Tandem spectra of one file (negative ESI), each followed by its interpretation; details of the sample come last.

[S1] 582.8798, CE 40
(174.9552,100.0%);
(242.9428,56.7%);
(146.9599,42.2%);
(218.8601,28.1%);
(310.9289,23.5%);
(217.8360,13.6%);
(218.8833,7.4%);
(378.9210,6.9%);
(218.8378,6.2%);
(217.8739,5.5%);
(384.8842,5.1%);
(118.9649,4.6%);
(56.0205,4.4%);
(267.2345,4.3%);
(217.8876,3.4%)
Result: Likely inorganic or metal-containing ion. Elutes at 476 s.

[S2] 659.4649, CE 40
(253.2173,100.0%) <C16H29O2->;
(255.2320,31.1%) <C16H31O2->;
(659.4578,15.8%) <C36H68O8P- precursor>;
(78.9580,14.6%) <O3P->;
(224.8703,9.7%);
(267.2337,7.1%) <C17H31O2->;
(112.9844,6.6%);
(175.1334,5.0%) <C9H19O3->
Result: Likely formula C36H69O8P ([M-H]-, ion C36H68O8P-). Likely class: Glycerophospholipids. Elutes at 472 s.
Candidates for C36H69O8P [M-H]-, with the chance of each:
CCCCC=CCCCCCCCCCC(=O)OC(COC(=O)CCCCCCCCCCCCCCC)COP(=O)(O)OC 29%
other 71%

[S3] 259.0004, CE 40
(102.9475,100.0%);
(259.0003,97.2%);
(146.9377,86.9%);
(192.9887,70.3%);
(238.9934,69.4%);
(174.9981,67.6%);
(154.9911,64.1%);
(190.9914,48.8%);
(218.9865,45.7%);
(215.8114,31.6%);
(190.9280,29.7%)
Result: Reads as copper adduct ion (CuC6H11N3O3Na-). Elutes at 476 s.

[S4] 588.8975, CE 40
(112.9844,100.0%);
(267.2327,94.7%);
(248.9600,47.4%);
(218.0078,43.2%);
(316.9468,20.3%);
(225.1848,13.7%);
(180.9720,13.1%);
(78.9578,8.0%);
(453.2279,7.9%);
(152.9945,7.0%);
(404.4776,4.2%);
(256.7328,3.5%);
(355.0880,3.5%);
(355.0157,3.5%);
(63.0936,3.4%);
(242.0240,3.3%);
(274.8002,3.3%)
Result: Likely inorganic or metal-containing ion. Elutes at 472 s.

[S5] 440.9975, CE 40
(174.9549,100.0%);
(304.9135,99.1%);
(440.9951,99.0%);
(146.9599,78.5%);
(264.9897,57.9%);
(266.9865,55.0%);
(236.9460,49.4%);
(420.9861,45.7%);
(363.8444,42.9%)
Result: Likely inorganic or metal-containing ion. The spectrum may be mixed. Elutes at 472 s.

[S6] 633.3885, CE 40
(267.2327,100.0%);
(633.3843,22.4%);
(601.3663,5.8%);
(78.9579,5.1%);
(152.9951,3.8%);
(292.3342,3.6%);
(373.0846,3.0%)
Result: Tentative formulas, best first: C36H58O7P-, score 0.28. Elutes at 474 s.

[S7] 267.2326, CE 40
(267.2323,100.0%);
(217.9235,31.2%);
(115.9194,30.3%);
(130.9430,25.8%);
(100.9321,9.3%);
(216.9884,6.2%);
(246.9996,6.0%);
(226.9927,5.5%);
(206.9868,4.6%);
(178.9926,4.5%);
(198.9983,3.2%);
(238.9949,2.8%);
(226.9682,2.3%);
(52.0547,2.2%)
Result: The ion is C17H31O2-. May be an in-source fragment. The spectrum may be mixed. Elutes at 474 s.

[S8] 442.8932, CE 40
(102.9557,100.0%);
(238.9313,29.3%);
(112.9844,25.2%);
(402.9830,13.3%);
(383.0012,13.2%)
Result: Likely inorganic or metal-containing ion. The spectrum may be mixed. Elutes at 477 s.

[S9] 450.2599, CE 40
(225.1861,100.0%) <C14H25O2->;
(253.2171,98.3%) <C16H29O2->;
(283.2625,72.7%) <C18H35O2->;
(78.9577,46.2%) <O3P->;
(282.2514,18.2%);
(283.2318,18.2%);
(134.0893,12.5%);
(206.8059,12.0%);
(93.0554,10.0%) <C3H9O3->
Result: Probably LPE 16:1, C21H42NO7P, as [M-H]-. The spectrum may be mixed. Elutes at 475 s.

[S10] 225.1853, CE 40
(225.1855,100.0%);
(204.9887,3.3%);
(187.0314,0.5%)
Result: Best ion formula, uncertain: C14H25O2-. A better scan would help confirm this. Elutes at 473 s.

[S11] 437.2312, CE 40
(269.2122,100.0%) <C16H29O3->;
(437.2296,56.2%) <C20H38O8P- precursor>;
(226.1897,30.8%);
(269.2403,30.0%);
(78.9578,27.3%) <O3P->;
(164.9261,27.2%);
(267.2302,20.2%) <C17H31O2->;
(174.9560,16.0%);
(225.1858,15.2%) <C14H25O2->;
(396.9983,12.7%);
(251.2037,11.2%);
(201.1754,9.6%)
Result: Best ion formula, uncertain: C20H38O8P-. A better scan would help confirm this. The spectrum may be mixed. Elutes at 475 s.

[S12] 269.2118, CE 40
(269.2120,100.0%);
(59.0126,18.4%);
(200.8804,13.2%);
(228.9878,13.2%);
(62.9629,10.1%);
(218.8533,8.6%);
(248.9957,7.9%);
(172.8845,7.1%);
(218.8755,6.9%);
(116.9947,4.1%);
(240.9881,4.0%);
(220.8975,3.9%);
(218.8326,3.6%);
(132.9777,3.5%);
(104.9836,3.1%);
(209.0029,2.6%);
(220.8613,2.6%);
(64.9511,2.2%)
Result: The ion is C16H29O3-. May be an in-source fragment. Elutes at 474 s.

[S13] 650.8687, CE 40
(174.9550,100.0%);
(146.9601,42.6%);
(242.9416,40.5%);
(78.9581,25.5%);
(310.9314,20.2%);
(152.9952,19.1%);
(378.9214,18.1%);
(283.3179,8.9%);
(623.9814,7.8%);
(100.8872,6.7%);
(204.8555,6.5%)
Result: Likely inorganic or metal-containing ion. Elutes at 476 s.

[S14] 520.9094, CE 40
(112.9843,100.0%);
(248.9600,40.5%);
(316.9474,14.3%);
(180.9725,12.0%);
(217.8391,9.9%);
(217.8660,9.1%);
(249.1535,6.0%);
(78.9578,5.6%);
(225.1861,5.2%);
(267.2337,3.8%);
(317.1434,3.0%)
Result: Likely inorganic or metal-containing ion. Elutes at 476 s.

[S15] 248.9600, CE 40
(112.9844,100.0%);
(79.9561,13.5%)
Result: Likely inorganic or metal-containing ion. Elutes at 474 s.

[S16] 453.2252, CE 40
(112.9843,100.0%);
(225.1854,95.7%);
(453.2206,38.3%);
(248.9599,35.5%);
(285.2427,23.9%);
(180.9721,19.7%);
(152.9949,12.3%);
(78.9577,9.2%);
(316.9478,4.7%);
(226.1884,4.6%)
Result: The ion is C20H38O9P-. The spectrum may be mixed. Elutes at 475 s.

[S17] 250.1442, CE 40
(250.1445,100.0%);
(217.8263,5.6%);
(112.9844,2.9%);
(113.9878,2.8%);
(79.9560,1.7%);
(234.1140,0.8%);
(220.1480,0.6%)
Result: Likely inorganic or metal-containing ion. A better scan would help confirm this. Elutes at 473 s.

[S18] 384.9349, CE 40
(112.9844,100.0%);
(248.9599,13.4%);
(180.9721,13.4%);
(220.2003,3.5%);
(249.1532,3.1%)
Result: Reads as salt cluster ion (C6O6F9Na2-). Elutes at 475 s.

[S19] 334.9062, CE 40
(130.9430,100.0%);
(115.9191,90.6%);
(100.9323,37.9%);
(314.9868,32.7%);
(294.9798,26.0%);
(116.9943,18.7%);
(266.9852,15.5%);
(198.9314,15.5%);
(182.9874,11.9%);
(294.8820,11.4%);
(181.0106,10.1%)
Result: Likely inorganic or metal-containing ion. The spectrum may be mixed. Elutes at 475 s.

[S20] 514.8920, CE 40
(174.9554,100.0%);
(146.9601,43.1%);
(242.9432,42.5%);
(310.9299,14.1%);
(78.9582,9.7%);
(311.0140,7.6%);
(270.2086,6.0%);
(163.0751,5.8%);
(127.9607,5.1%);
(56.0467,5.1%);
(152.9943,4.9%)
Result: Likely inorganic or metal-containing ion. A better scan would help confirm this. Elutes at 472 s.

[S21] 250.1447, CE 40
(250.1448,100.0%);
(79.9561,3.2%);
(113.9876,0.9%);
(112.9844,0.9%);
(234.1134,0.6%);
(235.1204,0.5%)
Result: Likely inorganic or metal-containing ion. A better scan would help confirm this. Elutes at 475 s.

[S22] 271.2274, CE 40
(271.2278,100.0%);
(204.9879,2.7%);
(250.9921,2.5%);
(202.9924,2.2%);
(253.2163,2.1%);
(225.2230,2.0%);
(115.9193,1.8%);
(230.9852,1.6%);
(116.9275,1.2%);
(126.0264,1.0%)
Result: The ion is C16H31O3-. Elutes at 474 s.

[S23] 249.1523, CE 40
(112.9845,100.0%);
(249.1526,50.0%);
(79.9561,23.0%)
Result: The ion is C12H25O3S-. Some main peaks are unassigned, so the spectrum may be mixed. The spectrum may be mixed. Elutes at 474 s.

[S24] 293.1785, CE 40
(293.1791,100.0%) <C14H29O4S- precursor>;
(79.9560,30.5%);
(252.9893,10.5%);
(272.9957,8.0%);
(236.1050,6.3%);
(221.1539,5.7%) <C14H21O2- (loss of H8O2S)>;
(89.0230,5.5%) <C3H5O3->;
(80.9637,5.5%) <HO3S->;
(233.0042,3.7%)
Result: Likely formula C14H30O4S ([M-H]-, ion C14H29O4S-). Elutes at 476 s.
Candidates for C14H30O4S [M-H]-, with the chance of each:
sodium-tetradecyl-sulfate, CCCCC(CC)CCC(CC(C)C)OS(=O)(=O)O 20%
1-hydroxytetradecane-1-sulfonic acid, CCCCCCCCCCCCCC(O)S(=O)(=O)O 5%
13-hydroxytetradecane-2-sulfonic acid, CC(O)CCCCCCCCCCC(C)S(=O)(=O)O 4%
Myristyl sulfate, CCCCCCCCCCCCCCOS(=O)(=O)O 4%
other 67%

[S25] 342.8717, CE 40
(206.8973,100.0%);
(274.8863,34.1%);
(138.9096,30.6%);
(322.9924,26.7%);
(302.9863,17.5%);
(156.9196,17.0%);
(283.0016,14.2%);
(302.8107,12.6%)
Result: Likely inorganic or metal-containing ion. The spectrum may be mixed. Elutes at 476 s.

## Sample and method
Species: Edwardsiella tarda
Acquired on: Agilent 6470A
Preparation in this study: Cells grown in M9 with or without Arg for 5 h, quenched in cold methanol, extracted with methanol, dried, redissolved in 80% methanol; Vanquish UHPLC with C18 column, Orbitrap MS, Compound Discoverer.
Treatment: control (no arginine)
Material: Bacterial cells
Strain: ATCC 15947
Medium: M9 minimal medium
Time: 5 h
Dataset: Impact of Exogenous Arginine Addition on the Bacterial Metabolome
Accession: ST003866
